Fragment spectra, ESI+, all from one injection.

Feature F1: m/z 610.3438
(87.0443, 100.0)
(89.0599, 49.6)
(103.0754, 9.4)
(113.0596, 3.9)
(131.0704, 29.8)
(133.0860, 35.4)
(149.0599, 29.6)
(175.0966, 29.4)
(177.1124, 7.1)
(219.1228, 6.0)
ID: Main product ions: 175.0966 C8H15O4+, 149.0599 C9H9O2+, 131.0704 C6H11O3+, 103.0754 C5H11O2+, 89.0599 C4H9O2+, 87.0443 C4H7O2+. Tentative composition C28H52NO13+. Estimated probability 0.84. Eluted at 7.1 min.

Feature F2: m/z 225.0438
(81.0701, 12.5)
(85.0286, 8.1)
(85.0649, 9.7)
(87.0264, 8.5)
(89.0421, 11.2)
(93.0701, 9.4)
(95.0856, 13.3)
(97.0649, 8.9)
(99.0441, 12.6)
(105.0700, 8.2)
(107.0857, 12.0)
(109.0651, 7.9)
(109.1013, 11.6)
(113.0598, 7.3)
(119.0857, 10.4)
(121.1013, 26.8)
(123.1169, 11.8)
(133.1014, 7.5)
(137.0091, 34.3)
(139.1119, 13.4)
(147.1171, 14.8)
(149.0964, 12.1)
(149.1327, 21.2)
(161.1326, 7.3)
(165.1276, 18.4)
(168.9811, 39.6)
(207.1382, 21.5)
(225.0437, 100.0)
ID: Losses from the precursor: C4H8 to 168.9811. Fragments with one fitting formula: 99.0441 C5H7O2+, 97.0649 C6H9O+, 93.0701 C7H9+, 85.0649 C5H9O+, 81.0701 C6H9+. Formula: undetermined. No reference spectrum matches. Eluted at 7.1 min.

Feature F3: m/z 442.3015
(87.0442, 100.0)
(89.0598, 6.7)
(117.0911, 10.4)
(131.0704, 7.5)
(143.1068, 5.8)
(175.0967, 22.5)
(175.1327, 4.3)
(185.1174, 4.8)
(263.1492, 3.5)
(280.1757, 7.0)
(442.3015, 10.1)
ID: Tentative composition C20H44NO9+. The call may need more than this one scan. Estimated probability 0.64. Eluted at 7.1 min.
Chance of each structure for C20H40O9 [M+NH4]+: CCCCCC(=O)OCCOCCOCCOCCOCCOCCOCCO: 0.39 | none of these: 0.61

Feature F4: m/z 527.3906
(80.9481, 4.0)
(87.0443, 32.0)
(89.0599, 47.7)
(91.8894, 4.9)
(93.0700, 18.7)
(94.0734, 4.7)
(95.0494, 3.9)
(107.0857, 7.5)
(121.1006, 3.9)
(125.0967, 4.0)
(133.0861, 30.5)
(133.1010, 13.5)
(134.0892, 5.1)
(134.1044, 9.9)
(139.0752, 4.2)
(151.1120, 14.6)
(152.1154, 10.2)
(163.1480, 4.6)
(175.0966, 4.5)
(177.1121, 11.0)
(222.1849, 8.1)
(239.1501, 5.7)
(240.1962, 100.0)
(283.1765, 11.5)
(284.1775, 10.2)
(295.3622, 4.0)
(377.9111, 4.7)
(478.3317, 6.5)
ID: Fragments with one fitting formula: 151.1120 C10H15O+, 107.0857 C8H11+, 93.0700 C7H9+, 89.0599 C4H9O2+, 87.0443 C4H7O2+. Candidate ion formulas, none certain: C25H55N2O9+ 0.11. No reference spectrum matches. Eluted at 7.1 min.

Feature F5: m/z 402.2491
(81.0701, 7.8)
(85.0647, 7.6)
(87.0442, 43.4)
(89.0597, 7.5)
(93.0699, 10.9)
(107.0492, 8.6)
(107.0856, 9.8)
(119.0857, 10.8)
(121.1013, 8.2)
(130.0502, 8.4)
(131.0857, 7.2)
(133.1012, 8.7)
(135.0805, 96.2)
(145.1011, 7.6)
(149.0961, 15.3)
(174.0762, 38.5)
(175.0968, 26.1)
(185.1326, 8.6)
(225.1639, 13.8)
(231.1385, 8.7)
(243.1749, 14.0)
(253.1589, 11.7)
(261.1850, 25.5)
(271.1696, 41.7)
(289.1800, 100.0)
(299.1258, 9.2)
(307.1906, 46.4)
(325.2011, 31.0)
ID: Tentative composition C20H36NO7+. Estimated probability 0.57. Eluted at 7.1 min.

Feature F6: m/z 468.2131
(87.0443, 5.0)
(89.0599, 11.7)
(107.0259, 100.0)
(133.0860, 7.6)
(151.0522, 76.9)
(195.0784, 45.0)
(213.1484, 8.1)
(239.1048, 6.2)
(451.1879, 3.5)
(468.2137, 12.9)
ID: Fragments with one fitting formula: 89.0599 C4H9O2+. Candidate ion formulas, none certain: C21H36NNaO7P+ 0.55. The first would be C21H36NO7P as [M+Na]+. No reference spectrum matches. Eluted at 7.1 min.

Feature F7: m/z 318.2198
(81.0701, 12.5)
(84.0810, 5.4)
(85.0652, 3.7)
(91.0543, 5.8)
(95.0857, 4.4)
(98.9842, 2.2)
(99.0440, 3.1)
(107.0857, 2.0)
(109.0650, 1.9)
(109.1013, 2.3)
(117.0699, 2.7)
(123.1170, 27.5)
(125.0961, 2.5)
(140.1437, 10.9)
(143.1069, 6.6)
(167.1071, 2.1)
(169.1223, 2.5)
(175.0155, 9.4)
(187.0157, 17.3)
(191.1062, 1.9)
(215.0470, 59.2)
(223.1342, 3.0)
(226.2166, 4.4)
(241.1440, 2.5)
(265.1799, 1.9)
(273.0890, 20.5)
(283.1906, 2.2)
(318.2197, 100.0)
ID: Fragments with one fitting formula: 143.1069 C8H15O2+, 140.1437 C9H18N+, 123.1170 C9H15+, 91.0543 C7H7+, 81.0701 C6H9+. Formula: undetermined. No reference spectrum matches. Eluted at 7.3 min.

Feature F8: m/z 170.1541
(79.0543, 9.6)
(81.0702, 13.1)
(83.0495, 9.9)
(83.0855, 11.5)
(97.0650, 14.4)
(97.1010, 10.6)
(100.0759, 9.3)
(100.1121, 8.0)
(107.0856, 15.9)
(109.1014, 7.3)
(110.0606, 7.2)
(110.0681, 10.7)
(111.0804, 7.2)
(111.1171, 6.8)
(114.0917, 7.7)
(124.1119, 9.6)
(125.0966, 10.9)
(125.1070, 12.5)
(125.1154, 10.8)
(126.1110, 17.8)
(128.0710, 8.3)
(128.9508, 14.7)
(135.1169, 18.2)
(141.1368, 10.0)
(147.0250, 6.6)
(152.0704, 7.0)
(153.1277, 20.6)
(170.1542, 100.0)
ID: Losses from the precursor: NH3 to 153.1277, H2O + NH3 to 135.1169, C2H7N to 125.0966, C2H6O to 124.1119. Assigned ions: 153.1277 C10H17O+, 135.1169 C10H15+, 107.0856 C8H11+, 97.0650 C6H9O+, 83.0855 C6H11+, 81.0702 C6H9+. Ion C10H20NO+, likely [M+H]+ of C10H19NO; structure open. Estimated probability 0.81. Eluted at 7.3 min.

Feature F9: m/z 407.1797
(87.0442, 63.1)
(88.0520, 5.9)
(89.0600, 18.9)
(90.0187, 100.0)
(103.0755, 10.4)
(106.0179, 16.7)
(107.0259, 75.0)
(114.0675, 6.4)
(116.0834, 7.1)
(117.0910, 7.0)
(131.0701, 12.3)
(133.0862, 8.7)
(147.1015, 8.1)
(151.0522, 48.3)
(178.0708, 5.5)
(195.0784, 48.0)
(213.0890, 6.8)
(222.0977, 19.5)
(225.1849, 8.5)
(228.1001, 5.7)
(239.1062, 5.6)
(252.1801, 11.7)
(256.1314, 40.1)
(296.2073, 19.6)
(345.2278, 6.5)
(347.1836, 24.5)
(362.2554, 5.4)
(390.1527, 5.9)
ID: Fragments with one fitting formula: 147.1015 C7H15O3+, 131.0701 C6H11O3+, 103.0755 C5H11O2+, 89.0600 C4H9O2+, 87.0442 C4H7O2+. Formula: undetermined. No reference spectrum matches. Eluted at 7.3 min.

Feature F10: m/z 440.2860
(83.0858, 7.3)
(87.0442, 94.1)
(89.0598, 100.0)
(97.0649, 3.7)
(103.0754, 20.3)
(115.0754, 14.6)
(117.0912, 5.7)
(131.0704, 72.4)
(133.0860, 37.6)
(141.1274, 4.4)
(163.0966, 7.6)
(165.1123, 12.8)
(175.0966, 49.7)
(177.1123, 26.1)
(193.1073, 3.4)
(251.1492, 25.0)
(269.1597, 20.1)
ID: Assigned ions: 131.0704 C6H11O3+, 89.0598 C4H9O2+, 87.0442 C4H7O2+. Tentative composition C20H42NO9+. Estimated probability 0.57. Eluted at 7.3 min.

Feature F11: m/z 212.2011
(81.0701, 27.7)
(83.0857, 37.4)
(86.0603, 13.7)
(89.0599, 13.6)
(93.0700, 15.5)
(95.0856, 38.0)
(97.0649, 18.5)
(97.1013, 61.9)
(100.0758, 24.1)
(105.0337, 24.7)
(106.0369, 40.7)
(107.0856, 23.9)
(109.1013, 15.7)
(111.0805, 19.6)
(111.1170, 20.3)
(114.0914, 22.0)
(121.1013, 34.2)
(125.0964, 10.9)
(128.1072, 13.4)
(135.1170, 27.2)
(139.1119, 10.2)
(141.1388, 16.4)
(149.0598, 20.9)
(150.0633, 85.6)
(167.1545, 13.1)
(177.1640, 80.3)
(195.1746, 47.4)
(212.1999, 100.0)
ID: Losses from the precursor: NH3 to 195.1746, H2O + NH3 to 177.1640. Ion C13H26NO+, likely [M+H]+ of C13H25NO; structure open. Estimated probability 0.79. Eluted at 7.4 min.

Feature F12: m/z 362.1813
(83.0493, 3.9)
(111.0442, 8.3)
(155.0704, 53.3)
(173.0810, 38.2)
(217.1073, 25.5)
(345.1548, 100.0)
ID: Losses from the precursor: NH3 to 345.1548. Peaks explained: 345.1548 C16H25O8+, 217.1073 C10H17O5+, 173.0810 C8H13O4+, 155.0704 C8H11O3+. Tentatively 1,4,11,14-tetraoxacycloicosane-5,10,15,20-tetrone, O=C1CCCCC(=O)OCCOC(=O)CCCCC(=O)OCCO1 (C16H24O8, [M+NH4]+). Class: Carboxylic acids and derivatives. Estimated probability 0.54. Eluted at 7.4 min.
Chance of each structure for C16H24O8 [M+NH4]+: 1,4,11,14-tetraoxacycloicosane-5,10,15,20-tetrone, O=C1CCCCC(=O)OCCOC(=O)CCCCC(=O)OCCO1: 0.54 | 1,6,11,16-tetraoxacycloicosane-2,5,12,15-tetrone, O=C1CCC(=O)OCCCCOC(=O)CCC(=O)OCCCCO1: 0.03 | none of these: 0.43

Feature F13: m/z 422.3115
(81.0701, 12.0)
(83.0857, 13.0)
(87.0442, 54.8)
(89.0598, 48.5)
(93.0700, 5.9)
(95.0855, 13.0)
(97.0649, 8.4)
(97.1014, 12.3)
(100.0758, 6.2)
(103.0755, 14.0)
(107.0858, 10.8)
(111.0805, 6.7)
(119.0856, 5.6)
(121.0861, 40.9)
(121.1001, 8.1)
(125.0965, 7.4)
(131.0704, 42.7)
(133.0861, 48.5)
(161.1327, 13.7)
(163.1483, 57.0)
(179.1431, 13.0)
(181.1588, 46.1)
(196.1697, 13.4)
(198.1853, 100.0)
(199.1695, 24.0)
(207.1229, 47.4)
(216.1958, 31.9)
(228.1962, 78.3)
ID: Tentative composition C21H44NO7+. Estimated probability 0.57. Eluted at 7.4 min.

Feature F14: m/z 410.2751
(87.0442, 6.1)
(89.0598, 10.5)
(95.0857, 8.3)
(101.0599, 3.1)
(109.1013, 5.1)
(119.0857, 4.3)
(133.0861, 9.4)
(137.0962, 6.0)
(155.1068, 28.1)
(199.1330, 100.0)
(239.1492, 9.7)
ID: Tentative composition C19H40NO8+. The call may need more than this one scan. Estimated probability 0.64. Eluted at 7.5 min.

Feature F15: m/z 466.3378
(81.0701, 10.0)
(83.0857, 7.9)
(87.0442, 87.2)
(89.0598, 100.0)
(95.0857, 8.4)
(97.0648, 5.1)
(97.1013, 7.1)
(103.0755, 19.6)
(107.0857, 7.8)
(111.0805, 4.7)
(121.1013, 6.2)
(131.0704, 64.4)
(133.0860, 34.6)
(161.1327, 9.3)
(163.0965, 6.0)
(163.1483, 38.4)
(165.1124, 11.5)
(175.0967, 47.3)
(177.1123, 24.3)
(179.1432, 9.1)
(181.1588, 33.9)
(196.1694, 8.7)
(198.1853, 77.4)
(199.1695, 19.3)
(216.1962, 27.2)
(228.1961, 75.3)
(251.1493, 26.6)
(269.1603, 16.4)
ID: Candidate ion formulas, none certain: C23H48NO8+ 0.83. The first would be C23H44O8 as [M+NH4]+. Assuming C23H48NO8+: main product ions: 89.0598 C4H9O2+, 87.0442 C4H7O2+. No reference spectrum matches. Eluted at 7.5 min.

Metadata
Source given for the study: Ocean Environmental Samples
Mass spectrometer: Q Exactive
Method: Q Exactive LC-MS
Title: 220420 PlumesBlooms EnvMetabOrbi
Repository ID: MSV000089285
